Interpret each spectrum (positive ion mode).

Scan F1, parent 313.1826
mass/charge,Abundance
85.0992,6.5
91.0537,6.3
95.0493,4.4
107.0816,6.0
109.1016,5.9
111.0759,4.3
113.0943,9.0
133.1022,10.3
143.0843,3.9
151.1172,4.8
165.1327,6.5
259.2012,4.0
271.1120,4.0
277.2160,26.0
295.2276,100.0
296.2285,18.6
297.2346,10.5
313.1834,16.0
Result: Tentative composition C17H29O3S+. This scan alone may not settle the call. Some main peaks are unassigned, so the spectrum may be mixed. Observed at 317 s.

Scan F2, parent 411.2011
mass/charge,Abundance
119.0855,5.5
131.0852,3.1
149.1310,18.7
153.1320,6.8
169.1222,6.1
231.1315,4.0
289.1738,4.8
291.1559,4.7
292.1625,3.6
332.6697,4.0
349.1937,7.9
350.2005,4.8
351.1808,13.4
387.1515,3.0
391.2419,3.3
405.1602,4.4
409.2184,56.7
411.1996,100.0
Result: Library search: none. Formula: undetermined. Fragments with one fitting formula: 169.1222 C10H17O2+, 131.0852 C10H11+, 119.0855 C9H11+. Observed at 317 s.

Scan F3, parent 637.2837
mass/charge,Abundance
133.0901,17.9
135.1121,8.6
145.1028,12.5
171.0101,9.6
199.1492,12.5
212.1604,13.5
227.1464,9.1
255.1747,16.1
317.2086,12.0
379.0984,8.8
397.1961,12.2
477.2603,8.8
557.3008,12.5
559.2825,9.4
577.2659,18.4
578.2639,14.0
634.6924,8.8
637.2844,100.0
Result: Tentative composition C30H46NaO13+. This scan alone may not settle the call. Observed at 317 s.

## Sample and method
Organism or sample type: Homo sapiens
Instrument: maXis
Study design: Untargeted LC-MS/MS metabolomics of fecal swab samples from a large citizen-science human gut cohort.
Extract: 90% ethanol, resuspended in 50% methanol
Clinical group: unhealthy (not otherwise specified)
Material: feces
Study: AmericanGut3K dataset
MassIVE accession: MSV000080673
